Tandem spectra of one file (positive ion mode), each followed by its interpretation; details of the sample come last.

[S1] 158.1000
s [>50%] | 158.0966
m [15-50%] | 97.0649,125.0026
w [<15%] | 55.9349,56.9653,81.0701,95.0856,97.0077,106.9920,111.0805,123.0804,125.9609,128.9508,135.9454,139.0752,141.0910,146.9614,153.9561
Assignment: Small ions: 95.0856 C7H11+, 81.0701 C6H9+. It comes off at 1.5 min.

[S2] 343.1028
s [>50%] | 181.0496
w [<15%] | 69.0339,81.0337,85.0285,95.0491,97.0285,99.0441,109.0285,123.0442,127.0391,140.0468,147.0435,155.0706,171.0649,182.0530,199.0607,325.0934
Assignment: Tentatively COc1cc(C(=O)OCC2OC(O)C(O)C(O)C2O)cc(OC)c1O or a related isomer (C15H20O10, [M+H-H2O]+). Class: Tannins. It comes off at 1.6 min.
Assigned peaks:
- 81.0337 C5H5O+
- 85.0285 C4H5O2+
- 109.0285 C6H5O2+
- 155.0706 C8H11O3+
- 181.0496 C9H9O4+
Possible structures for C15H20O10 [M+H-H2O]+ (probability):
- 59% COc1cc(C(=O)OCC2OC(O)C(O)C(O)C2O)cc(OC)c1O
- 5% Benzoic acid + 1O, 2MeO, O-Hex, COc1cc(C(=O)OC2OC(CO)C(O)C(O)C2O)cc(OC)c1O
- 36% other

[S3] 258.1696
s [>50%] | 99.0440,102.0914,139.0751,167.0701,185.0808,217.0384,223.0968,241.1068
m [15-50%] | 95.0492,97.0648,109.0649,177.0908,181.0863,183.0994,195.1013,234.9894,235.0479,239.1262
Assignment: Tentative composition C13H24NO4+. It comes off at 1.7 min.
Assigned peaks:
- 95.0492 C6H7O+
- 97.0648 C6H9O+
- 99.0440 C5H7O2+
- 109.0649 C7H9O+
- 139.0751 C8H11O2+
- 177.0908 C11H13O2+
- 181.0863 C10H13O3+
- 185.0808 C9H13O4+
- 195.1013 C11H15O3+

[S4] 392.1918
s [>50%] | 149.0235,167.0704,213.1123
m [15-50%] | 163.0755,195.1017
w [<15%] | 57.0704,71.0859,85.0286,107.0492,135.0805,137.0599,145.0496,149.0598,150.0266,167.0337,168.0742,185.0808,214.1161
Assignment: Tentatively Dihydrosyringin, COc1cc(CCCO)cc(OC)c1OC1OC(CO)C(O)C(O)C1O or a related isomer (C17H26O9, [M+NH4]+). Class: Organooxygen compounds. It comes off at 1.7 min.
Assigned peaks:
- 57.0704 C4H9+
- 71.0859 C5H11+
- 85.0286 C4H5O2+
- 107.0492 C7H7O+
- 137.0599 C8H9O2+
- 149.0235 C8H5O3+
- 163.0755 C10H11O2+
- 167.0337 C8H7O4+
- 167.0704 C9H11O3+
- 185.0808 C9H13O4+
- 195.1017 C11H15O3+
- 213.1123 C11H17O4+
Possible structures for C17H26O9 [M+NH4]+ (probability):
- 62% Dihydrosyringin, COc1cc(CCCO)cc(OC)c1OC1OC(CO)C(O)C(O)C1O
- 38% other

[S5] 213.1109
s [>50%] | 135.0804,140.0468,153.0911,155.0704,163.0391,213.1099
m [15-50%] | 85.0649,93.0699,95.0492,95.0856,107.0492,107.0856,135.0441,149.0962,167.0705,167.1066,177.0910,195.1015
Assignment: Precursor loses H2O to 195.1015, 2 H2O to 177.0910, C2H4O2 to 153.0911, CH2O2 + H2O to 149.0962. Small ions: 107.0856 C8H11+, 95.0856 C7H11+, 93.0699 C7H9+. It comes off at 1.6 min.

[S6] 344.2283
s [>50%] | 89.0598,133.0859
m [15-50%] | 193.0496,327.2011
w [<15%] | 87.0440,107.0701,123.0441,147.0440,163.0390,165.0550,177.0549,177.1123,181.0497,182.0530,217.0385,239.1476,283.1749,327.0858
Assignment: [M+NH4]+ of C14H30O8, probably heptaethylene glycol, OCCOCCOCCOCCOCCOCCOCCO. It comes off at 1.7 min.
Assigned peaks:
- 89.0598 C4H9O2+ (*CCOCCO)
- 123.0441 C7H7O2+
- 147.0440 C9H7O2+
- 165.0550 C9H9O3+
- 177.1123 C8H17O4+ (*CCOCCOCCOCCO)
- 327.2011 C14H31O8+
Possible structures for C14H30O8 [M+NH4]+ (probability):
- 80% heptaethylene glycol, OCCOCCOCCOCCOCCOCCOCCO
- 20% other

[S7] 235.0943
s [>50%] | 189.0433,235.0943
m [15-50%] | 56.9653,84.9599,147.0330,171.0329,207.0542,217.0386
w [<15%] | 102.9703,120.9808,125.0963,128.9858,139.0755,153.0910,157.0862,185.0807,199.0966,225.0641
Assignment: Tentative composition C11H16NaO4+. This scan alone may not settle the call. Some main peaks are unassigned, so the spectrum may be mixed. It comes off at 1.5 min.

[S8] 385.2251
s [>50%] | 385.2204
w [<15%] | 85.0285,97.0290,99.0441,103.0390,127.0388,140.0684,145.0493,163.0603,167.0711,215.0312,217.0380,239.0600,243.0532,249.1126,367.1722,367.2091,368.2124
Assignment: Small ions: 167.0711 C9H11O3+, 103.0390 C4H7O3+, 97.0290 C5H5O2+, 85.0285 C4H5O2+. It comes off at 1.8 min.

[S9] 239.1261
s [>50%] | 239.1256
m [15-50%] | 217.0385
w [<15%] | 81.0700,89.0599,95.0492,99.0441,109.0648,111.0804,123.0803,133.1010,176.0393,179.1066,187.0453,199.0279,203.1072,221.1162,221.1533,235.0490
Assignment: Precursor loses H2O to 221.1162. Small ions: 89.0599 C4H9O2+, 81.0700 C6H9+. Possible markers: 89.0599 (polyethylene glycol unit). It comes off at 1.7 min.

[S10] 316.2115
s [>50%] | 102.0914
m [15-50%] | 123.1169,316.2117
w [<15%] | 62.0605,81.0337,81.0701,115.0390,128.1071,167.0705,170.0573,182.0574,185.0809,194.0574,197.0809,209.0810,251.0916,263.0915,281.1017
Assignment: Likely formula C16H29NO5 ([M+H]+, ion C16H30NO5+). It comes off at 1.8 min.
Assigned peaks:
- 62.0605 C2H8NO+
- 81.0701 C6H9+
- 102.0914 C5H12NO+
- 115.0390 C5H7O3+
- 123.1169 C9H15+
- 167.0705 C9H11O3+
- 185.0809 C9H13O4+
- 316.2117 precursor
Possible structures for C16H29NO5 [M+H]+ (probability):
- 13% COC(=O)CCC(=O)OCCN1C(C)(C)CC(O)CC1(C)C
- 87% other

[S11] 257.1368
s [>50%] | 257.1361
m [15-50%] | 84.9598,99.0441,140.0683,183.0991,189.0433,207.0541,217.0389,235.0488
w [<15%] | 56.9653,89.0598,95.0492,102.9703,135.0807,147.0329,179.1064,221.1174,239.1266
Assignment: Precursor loses H2O to 239.1266. Small ions: 89.0598 C4H9O2+. Possible markers: 89.0598 (polyethylene glycol unit). It comes off at 1.5 min.

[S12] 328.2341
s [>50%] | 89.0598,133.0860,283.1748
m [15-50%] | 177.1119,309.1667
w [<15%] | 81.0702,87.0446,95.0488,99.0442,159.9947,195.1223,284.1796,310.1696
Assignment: Tentatively CCOCCOCCOCCOCCOCCOCCO (C14H30O7, [M+NH4]+). Class: Organooxygen compounds. It comes off at 1.5 min.
Assigned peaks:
- 89.0598 C4H9O2+
- 177.1119 C8H17O4+
- 283.1748 C12H27O7+
Possible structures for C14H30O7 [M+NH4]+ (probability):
- 62% CCOCCOCCOCCOCCOCCOCCO
- 38% other

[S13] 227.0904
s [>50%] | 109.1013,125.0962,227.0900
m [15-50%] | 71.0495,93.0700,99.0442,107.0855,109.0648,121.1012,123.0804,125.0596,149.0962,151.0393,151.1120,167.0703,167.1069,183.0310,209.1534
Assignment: Precursor loses C2H4O2 to 167.0703. Small ions: 151.1120 C10H15O+, 109.1013 C8H13+, 107.0855 C8H11+, 99.0442 C5H7O2+, 93.0700 C7H9+, 71.0495 C4H7O+. It comes off at 1.5 min.

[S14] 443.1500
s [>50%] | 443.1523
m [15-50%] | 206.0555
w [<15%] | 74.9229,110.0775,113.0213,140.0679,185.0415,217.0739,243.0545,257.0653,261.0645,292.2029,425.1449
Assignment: Tentative composition C18H28NaO11+. It comes off at 1.6 min.

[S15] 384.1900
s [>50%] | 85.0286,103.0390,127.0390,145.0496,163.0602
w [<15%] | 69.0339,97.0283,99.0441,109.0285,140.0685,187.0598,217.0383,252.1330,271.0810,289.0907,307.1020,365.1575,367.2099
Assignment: Small ions: 103.0390 C4H7O3+, 85.0286 C4H5O2+. It comes off at 1.7 min.

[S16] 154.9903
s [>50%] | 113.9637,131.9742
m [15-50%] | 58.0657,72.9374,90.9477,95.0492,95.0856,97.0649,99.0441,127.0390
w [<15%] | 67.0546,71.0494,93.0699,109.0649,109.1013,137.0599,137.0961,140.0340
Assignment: Probably not a sample metabolite as such: iron adduct ion, FeC4H7N2O+. It comes off at 1.6 min.

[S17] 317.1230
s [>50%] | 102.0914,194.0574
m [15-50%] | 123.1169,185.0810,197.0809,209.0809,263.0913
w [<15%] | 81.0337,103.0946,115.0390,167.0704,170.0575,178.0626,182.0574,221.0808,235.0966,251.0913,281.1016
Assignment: Likely formula C14H20O8 ([M+H]+, ion C14H21O8+). It comes off at 1.7 min.
Assigned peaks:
- 81.0337 C5H5O+
- 115.0390 C5H7O3+
- 123.1169 C9H15+
- 167.0704 C9H11O3+
- 170.0575 C8H10O4+•
- 178.0626 C10H10O3+•
- 182.0574 C9H10O4+•
- 185.0810 C9H13O4+
- 194.0574 C10H10O4+•
- 197.0809 C10H13O4+
- 209.0809 C11H13O4+
- 221.0808 C12H13O4+
- 235.0966 C13H15O4+
- 251.0913 C13H15O5+
- 263.0913 C14H15O5+
- 281.1016 C14H17O6+

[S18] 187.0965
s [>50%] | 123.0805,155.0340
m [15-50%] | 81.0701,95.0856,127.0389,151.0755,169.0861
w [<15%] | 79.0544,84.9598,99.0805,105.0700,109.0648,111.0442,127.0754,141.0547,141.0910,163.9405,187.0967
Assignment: Likely formula C9H14O4 ([M+H]+, ion C9H15O4+). It comes off at 1.5 min.
Assigned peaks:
- 79.0544 C6H7+
- 81.0701 C6H9+
- 95.0856 C7H11+
- 99.0805 C6H11O+
- 105.0700 C8H9+
- 109.0648 C7H9O+
- 111.0442 C6H7O2+
- 127.0389 C6H7O3+
- 127.0754 C7H11O2+
- 141.0547 C7H9O3+
- 141.0910 C8H13O2+
- 151.0755 C9H11O2+
- 169.0861 C9H13O3+
- 187.0967 precursor

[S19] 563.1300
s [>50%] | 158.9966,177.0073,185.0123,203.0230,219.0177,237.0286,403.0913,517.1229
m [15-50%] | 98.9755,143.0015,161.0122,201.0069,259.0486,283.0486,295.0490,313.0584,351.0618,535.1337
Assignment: Precursor loses CO to 535.1337, CH2O2 to 517.1229. It comes off at 1.7 min.

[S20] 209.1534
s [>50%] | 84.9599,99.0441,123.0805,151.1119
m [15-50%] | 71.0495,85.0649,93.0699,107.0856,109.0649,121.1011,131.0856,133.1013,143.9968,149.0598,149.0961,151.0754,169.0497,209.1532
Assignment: Likely formula C13H20O2 ([M+H]+, ion C13H21O2+). It comes off at 1.6 min.
Assigned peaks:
- 71.0495 C4H7O+
- 85.0649 C5H9O+
- 93.0699 C7H9+
- 99.0441 C5H7O2+
- 107.0856 C8H11+
- 109.0649 C7H9O+
- 131.0856 C10H11+
- 149.0961 C10H13O+
- 151.0754 C9H11O2+
- 151.1119 C10H15O+
- 209.1532 precursor

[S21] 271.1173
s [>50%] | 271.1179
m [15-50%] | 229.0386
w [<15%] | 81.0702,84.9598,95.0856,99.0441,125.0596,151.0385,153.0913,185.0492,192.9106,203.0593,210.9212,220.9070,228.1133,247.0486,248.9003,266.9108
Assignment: Tentative composition C13H19O6+. This scan alone may not settle the call. It comes off at 1.4 min.

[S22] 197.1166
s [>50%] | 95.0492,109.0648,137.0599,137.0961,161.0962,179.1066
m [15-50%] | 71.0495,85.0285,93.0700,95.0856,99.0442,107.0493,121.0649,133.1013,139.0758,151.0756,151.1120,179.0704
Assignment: Precursor loses H2O to 179.1066, 2 H2O to 161.0962, CH2O2 to 151.1120, C2H4O2 to 137.0961. Small ions: 151.1120 C10H15O+, 107.0493 C7H7O+, 99.0442 C5H7O2+, 95.0856 C7H11+, 93.0700 C7H9+, 85.0285 C4H5O2+, 71.0495 C4H7O+. It comes off at 1.6 min.

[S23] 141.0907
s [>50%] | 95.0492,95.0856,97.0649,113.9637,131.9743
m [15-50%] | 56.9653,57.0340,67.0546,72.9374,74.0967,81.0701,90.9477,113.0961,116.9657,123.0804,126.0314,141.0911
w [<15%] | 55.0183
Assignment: Likely formula C8H12O2 ([M+H]+, ion C8H13O2+). It comes off at 1.6 min.
Assigned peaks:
- 55.0183 C3H3O+
- 57.0340 C3H5O+
- 67.0546 C5H7+
- 81.0701 C6H9+
- 95.0492 C6H7O+
- 95.0856 C7H11+
- 97.0649 C6H9O+
- 113.0961 C7H13O+
- 141.0911 precursor

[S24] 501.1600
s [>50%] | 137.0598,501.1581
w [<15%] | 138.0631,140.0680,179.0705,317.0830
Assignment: Likely formula C20H30O13 ([M+Na]+, ion C20H30NaO13+). It comes off at 1.5 min.
Assigned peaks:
- 137.0598 C8H9O2+
- 501.1581 precursor

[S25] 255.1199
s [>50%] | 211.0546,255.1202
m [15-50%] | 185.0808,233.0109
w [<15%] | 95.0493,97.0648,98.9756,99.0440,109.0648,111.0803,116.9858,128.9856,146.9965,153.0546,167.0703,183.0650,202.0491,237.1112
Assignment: Tentative composition C11H20NaO5+. This scan alone may not settle the call. It comes off at 1.7 min.

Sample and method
Sample origin: Homo sapiens
Mass spectrometer: Q Exactive
Clinical group: healthy
Method: C18 positive ESI, Q Exactive
Material: arm skin
Extract: ethanol-water (9:1)
Data set: Amerindians UrbanizationGradient
Accession: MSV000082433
